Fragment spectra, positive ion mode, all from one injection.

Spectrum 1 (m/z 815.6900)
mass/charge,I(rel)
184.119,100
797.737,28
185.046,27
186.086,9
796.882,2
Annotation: Best ion formula, uncertain: C47H94N2O6P+. What was isolated is the M+2 isotope of that ion. RT = 23.4 min

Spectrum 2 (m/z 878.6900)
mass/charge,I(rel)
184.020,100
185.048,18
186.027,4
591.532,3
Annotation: Best ion formula, uncertain: C52H95NO7P+. What was isolated is the M+2 isotope of that ion. RT = 23.1 min

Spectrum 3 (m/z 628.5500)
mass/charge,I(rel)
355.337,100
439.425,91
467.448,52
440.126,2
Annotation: Composition C37H74NO6+; not identified further. This scan alone may not settle the call. RT = 23.5 min

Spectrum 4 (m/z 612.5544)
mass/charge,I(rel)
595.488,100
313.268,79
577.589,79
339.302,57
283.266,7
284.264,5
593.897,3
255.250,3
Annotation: Composition C37H74NO5+; not identified further. Some main peaks are unassigned, so the spectrum may be mixed. RT = 23.3 min

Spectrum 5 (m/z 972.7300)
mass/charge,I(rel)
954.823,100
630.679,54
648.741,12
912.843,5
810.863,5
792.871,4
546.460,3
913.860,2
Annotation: Composition C54H102NO13+; not identified further. This scan alone may not settle the call. Some main peaks are unassigned, so the spectrum may be mixed. RT = 23.0 min

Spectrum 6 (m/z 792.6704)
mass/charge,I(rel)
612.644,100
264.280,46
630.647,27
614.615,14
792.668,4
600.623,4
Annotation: Ion C48H90NO7+, likely [M+H-H2O]+ of C48H91NO8; structure open. RT = 23.5 min.
Assigned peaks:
m/z 612.644 C43H82N+ loss of C5H8O7
m/z 792.668 C48H90NO7+ (precursor)

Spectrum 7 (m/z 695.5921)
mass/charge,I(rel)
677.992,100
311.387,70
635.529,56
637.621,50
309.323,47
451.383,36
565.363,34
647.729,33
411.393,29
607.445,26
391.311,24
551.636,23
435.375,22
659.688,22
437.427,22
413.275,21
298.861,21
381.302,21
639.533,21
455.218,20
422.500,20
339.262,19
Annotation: Composition C41H79N2O6+; not identified further. This ion alone may not settle the call. RT = 23.7 min

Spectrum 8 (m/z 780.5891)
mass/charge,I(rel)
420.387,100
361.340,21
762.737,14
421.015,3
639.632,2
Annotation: Composition C45H83NO7P+; not identified further. Class: Glycerophospholipids. This scan alone may not settle the call. RT = 23.1 min

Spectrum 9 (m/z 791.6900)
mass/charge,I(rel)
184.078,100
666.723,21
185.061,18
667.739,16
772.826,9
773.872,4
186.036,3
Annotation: Best ion formula, uncertain: C45H94N2O6P+. What was isolated is the M+2 isotope of that ion. RT = 23.7 min

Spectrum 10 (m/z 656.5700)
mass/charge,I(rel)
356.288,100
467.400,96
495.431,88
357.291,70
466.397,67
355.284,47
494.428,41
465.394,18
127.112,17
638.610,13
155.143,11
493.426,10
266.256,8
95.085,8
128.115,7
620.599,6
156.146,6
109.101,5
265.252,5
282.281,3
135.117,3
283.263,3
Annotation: Low-mass fragments fit 155.143 C10H19O+, 127.112 C8H15O+, 109.101 C8H13+, 95.085 C7H11+. Formula: undetermined. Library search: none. RT = 23.6 min

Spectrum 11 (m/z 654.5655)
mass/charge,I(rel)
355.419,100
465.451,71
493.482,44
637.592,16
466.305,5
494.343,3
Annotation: Composition C39H76NO6+; not identified further. This scan alone may not settle the call. Some main peaks are unassigned, so the spectrum may be mixed. RT = 23.6 min

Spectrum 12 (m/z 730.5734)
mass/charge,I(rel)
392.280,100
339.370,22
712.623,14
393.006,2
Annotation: Best ion formula, uncertain: C41H81NO7P+. Class: Glycerophospholipids. RT = 23.0 min.
Assigned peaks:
m/z 392.280 C23H38NO4+

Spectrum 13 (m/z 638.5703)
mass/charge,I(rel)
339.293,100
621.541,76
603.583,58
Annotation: Best ion formula, uncertain: C39H76NO5+. RT = 23.4 min

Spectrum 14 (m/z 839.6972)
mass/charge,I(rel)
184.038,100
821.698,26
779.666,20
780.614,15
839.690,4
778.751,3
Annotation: Ion C49H96N2O6P+, likely [M+H]+ of C49H95N2O6P; structure open. Class: Sphingolipids. This scan alone may not settle the call. RT = 23.3 min.
Assigned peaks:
m/z 184.038 C11H6NO2+
m/z 779.666 C48H92O5P+ loss of CH4N2O
m/z 839.690 C49H96N2O6P+ (precursor)

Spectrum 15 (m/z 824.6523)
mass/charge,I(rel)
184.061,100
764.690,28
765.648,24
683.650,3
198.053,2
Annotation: Ion C48H91NO7P+, likely [M+H-H2O]+ of C48H92NO8P; structure open. This scan alone may not settle the call. RT = 23.1 min.
Assigned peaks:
m/z 184.061 C8H10NO4+

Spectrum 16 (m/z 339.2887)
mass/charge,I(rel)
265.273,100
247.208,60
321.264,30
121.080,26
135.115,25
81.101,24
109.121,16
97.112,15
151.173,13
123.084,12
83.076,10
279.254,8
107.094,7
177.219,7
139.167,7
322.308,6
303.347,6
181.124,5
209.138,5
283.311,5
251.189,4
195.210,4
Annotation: Composition C21H39O3+; not identified further. This scan alone may not settle the call. RT = 23.5 min

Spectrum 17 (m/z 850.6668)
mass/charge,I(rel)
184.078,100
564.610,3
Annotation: Composition C50H93NO7P+; not identified further. Some main peaks are unassigned, so the spectrum may be mixed. RT = 22.9 min

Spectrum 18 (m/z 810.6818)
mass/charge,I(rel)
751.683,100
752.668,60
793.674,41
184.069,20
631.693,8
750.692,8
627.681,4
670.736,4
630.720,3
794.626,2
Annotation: Composition C48H92NO8+; not identified further. This scan alone may not settle the call. RT = 23.5 min

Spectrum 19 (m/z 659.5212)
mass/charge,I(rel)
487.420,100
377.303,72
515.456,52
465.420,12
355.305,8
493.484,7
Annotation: Composition C39H72NaO6+; not identified further. This scan alone may not settle the call. RT = 23.6 min

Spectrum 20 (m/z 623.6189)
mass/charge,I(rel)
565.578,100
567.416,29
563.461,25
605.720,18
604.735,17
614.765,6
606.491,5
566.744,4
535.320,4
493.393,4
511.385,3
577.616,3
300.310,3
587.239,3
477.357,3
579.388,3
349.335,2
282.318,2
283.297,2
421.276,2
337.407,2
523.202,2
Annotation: Likely inorganic or metal-containing ion. This scan alone may not settle the call. RT = 22.9 min

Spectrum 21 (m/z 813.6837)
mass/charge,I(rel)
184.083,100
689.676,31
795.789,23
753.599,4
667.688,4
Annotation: Best ion formula, uncertain: C47H94N2O6P+. This scan alone may not settle the call. RT = 23.0 min

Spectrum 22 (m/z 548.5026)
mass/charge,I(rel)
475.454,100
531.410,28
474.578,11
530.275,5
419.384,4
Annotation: Composition C35H66NO3+; not identified further. This scan alone may not settle the call. RT = 23.4 min

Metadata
Organism: Homo sapiens
Instrument: LTQ Velos ETD
Study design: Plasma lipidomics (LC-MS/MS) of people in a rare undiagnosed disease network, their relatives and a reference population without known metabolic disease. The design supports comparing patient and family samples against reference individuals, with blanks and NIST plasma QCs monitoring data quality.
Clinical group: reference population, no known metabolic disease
Material: blood plasma
Method: LC-MS/MS lipidomics positive mode
Dataset: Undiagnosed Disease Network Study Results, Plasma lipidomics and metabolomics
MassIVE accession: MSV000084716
